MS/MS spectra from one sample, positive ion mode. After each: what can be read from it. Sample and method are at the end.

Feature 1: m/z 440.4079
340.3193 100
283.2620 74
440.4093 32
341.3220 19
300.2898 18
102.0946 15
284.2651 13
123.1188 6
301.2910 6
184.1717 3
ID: Ion formula probably C27H54NO3+. This scan alone may not settle the call. Retention time: 402 s.

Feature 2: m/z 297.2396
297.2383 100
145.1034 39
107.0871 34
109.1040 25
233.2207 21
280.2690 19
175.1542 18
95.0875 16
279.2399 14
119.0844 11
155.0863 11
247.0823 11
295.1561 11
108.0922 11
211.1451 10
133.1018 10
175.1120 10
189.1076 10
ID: Ion formula probably C18H33O3+. This scan alone may not settle the call. Retention time: 404 s.

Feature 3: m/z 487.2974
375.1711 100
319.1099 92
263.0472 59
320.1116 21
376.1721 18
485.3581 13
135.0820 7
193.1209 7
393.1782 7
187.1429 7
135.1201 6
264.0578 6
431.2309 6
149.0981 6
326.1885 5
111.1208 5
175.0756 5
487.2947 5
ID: Ion formula probably C29H44O4P+. Retention time: 408 s.

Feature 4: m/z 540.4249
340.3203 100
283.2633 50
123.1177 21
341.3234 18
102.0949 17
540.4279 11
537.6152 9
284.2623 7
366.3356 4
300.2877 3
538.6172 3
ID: Ion formula probably C31H58NO6+. This scan alone may not settle the call. Retention time: 412 s.

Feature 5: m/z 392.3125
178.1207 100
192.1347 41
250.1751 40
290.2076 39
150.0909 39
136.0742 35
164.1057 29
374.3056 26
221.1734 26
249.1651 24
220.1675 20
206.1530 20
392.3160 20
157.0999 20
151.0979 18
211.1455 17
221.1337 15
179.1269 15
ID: Mass differences fit H2O to 374.3056. Retention time: 417 s.

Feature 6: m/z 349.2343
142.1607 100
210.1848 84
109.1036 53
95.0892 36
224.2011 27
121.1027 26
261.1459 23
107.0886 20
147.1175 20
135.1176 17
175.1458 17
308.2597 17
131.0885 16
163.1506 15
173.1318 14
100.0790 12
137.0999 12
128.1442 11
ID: Ion formula probably C19H34NaO4+. This scan alone may not settle the call. Much of the strong signal is not assigned to this ion. Retention time: 418 s.

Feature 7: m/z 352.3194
142.1607 100 C9H20N+
210.1856 73 C13H24NO+
95.0891 46
109.1038 29
107.0885 28
224.1997 21
133.1029 19 C10H13+
135.1175 17 C10H15+
121.1036 17
149.1335 15 C11H17+
175.1487 14 C13H19+
163.1501 14 C12H19+
128.1456 13
147.1184 13 C11H15+
119.0867 13 C9H11+
111.0834 12
211.1874 11
97.1036 10
ID: Ion formula C22H42NO2+; adduct and structure open. This scan alone may not settle the call. Estimated probability 0.94. Retention time: 419 s.

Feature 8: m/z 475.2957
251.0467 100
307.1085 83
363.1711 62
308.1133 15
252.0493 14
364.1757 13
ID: Ion formula probably C28H44O4P+. This scan alone may not settle the call. Retention time: 419 s.

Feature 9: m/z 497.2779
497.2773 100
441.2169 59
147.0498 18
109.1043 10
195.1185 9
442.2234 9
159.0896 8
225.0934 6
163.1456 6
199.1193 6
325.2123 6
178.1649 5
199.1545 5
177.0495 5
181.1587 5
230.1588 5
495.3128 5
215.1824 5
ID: Mass differences fit C4H8 to 441.2169. Retention time: 422 s.

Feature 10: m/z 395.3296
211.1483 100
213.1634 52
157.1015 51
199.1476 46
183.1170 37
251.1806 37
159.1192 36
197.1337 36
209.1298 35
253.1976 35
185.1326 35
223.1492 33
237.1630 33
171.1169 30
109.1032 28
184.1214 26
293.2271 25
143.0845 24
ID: Ion formula C28H43O+; adduct and structure open. Retention time: 431 s.

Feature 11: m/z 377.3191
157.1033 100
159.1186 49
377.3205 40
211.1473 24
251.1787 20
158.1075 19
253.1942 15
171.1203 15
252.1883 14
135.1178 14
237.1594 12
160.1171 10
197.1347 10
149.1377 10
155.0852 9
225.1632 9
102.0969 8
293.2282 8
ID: Low-mass fragments fit 159.1186 C12H15+, 135.1178 C10H15+. Retention time: 431 s.

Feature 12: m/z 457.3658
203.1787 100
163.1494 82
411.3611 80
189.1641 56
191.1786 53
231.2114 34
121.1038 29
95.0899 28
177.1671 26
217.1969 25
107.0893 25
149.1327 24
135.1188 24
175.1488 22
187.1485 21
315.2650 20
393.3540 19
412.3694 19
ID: Ion formula C30H49O3+; adduct and structure open. This scan alone may not settle the call. Retention time: 434 s.

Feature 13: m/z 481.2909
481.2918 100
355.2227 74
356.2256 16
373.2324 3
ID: Ion formula probably C28H42NaO5+. This scan alone may not settle the call. Retention time: 438 s.

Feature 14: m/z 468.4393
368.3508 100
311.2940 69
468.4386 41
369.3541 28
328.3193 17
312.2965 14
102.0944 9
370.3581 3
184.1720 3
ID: Ion formula C29H58NO3+; adduct and structure open. This scan alone may not settle the call. Retention time: 438 s.

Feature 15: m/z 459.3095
149.1335 100 C11H17+
315.2315 68 C21H31O2+
191.1069 39 C12H15O2+
219.2125 35 C16H27+
245.1534 25 C16H21O2+
147.1178 19 C11H15+
173.0997 17
163.1477 16
316.2357 15
135.1189 14
121.1032 14
150.1379 14
107.0882 14
199.1481 13 C15H19+
133.1033 10
123.1193 9
227.1432 9 C16H19O+
185.1323 9 C14H17+
ID: Likely formula C28H42O5 ([M+H]+, ion C28H43O5+). Estimated probability 0.84. Retention time: 439 s.
Chance of each structure for C28H42O5 [M+H]+: Chaxine B, CC(C)C(C)C=CC(C)C1CCC2C(=CC(=O)OC3(C)CCC(O)CC3=O)C(=O)CCC21C 19% | something else 81%

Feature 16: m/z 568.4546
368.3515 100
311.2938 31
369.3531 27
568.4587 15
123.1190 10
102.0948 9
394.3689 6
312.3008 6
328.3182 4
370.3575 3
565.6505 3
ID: Ion formula probably C33H62NO6+. This scan alone may not settle the call. Retention time: 443 s.

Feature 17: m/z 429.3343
191.1072 100 C12H15O2+
173.0966 61 C12H13O+
241.1958 30 C18H25+
175.1122 25 C12H15O+
147.1182 22 C11H15+
107.0878 21
145.1021 21 C11H13+
171.1164 18
185.1338 17 C14H17+
393.3166 16 C28H41O+
187.1495 16 C14H19+
159.1166 15 C12H15+
303.2336 15 C20H31O2+
251.1793 14
135.1172 13 C10H15+
365.2837 12 C26H37O+
149.1308 12
201.1631 12
ID: Likely formula C28H44O3 ([M+H]+, ion C28H45O3+). Estimated probability 0.73. Retention time: 446 s.
Chance of each structure for C28H44O3 [M+H]+: Ergosterol peroxide, CC(C)C(C)C=CC(C)C1CCC2C1(C)CCC1C23C=CC2(CC(O)CCC12C)OO3 24% | 3beta,5alpha-dihydroxyergosta-7,22-dien-6-one, CC(C)C(C)C=CC(C)C1CCC2C3=CC(=O)C4(O)CC(O)CCC4(C)C3CCC21C 22% | Ananstrep C, CC(C)C(C)C=CC(C)C1CCC2C3=C(CCC21C)C1(C)CCC(O)CC12OC2C3O 7% | something else 47%

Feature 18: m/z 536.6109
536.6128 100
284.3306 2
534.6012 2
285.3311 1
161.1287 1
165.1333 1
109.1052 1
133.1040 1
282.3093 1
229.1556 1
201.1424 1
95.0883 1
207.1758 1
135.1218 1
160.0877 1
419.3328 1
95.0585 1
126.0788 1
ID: Ion formula probably C37H78N+. Retention time: 450 s.

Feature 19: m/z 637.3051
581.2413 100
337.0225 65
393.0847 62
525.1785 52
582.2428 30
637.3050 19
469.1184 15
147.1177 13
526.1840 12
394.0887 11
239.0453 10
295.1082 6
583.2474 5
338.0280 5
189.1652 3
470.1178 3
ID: Ion formula probably C33H51O8P2+. This ion alone may not settle the call. Retention time: 453 s.

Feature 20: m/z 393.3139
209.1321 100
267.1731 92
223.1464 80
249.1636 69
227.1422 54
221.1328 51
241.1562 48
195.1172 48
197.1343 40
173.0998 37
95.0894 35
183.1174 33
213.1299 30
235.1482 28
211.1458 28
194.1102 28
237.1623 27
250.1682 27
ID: Ion formula probably C28H41O+. This scan alone may not settle the call. Retention time: 454 s.

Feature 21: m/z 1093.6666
1093.6722 100 precursor
1091.6554 47
933.5641 26 C53H83NaO10P+
934.5608 17
1003.5638 15
627.3553 13
555.3292 12
601.3369 12
787.4655 12
773.4515 12
589.3350 11
431.2403 10
487.2631 10
613.3412 10
1005.5859 9 C56H87NaO12P+
931.5742 9
947.5778 9 C54H85NaO10P+
755.4451 9
ID: Ion formula probably C61H99NaO13P+. This ion alone may not settle the call. Estimated probability 0.71. Retention time: 462 s.

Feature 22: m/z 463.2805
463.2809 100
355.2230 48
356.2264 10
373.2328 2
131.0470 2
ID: Ion formula probably C28H40NaO4+. This scan alone may not settle the call. Retention time: 464 s.

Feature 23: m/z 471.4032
163.1486 100 C12H19+
181.1591 80 C12H21O+
237.2213 67 C16H29O+
121.1030 59
135.1179 52 C10H15+
219.2104 42 C16H27+
107.0879 39
109.1034 37
149.1341 36 C11H17+
97.1042 32
139.1127 31 C9H15O+
417.3715 31
209.1899 29 C14H25O+
95.0885 27
362.1870 27
191.1786 27
306.1241 24
125.0972 21 C8H13O+
ID: Tentatively 14-(14-hydroxytetradecanoyloxy)tetradecanoic acid, O=C(O)CCCCCCCCCCCCCOC(=O)CCCCCCCCCCCCCO or a related isomer (C28H54O5, [M+H]+). Estimated probability 0.51. Retention time: 471 s.

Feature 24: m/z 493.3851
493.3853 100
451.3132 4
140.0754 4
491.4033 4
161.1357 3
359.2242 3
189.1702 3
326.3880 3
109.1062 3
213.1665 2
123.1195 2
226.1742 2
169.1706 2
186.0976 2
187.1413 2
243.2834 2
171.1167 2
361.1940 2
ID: Ion formula C28H54NaO5+; adduct and structure open. This ion alone may not settle the call. Retention time: 472 s.

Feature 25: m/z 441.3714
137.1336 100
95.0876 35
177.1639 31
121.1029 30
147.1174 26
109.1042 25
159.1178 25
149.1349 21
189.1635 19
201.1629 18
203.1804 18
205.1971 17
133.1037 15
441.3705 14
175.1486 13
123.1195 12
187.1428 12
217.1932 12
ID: Low-mass fragments fit 159.1178 C12H15+, 147.1174 C11H15+, 137.1336 C10H17+, 121.1029 C9H13+. Retention time: 473 s.

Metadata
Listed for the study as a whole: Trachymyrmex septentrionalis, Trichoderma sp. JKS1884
Acquired on: maXis
Study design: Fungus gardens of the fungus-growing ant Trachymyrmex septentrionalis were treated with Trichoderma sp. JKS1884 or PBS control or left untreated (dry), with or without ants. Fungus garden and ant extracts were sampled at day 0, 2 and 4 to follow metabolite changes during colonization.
This injection: treatment: untreated (dry); extract: dichloromethane:methanol 2:1; time: day 4; material: fungus garden
Dataset: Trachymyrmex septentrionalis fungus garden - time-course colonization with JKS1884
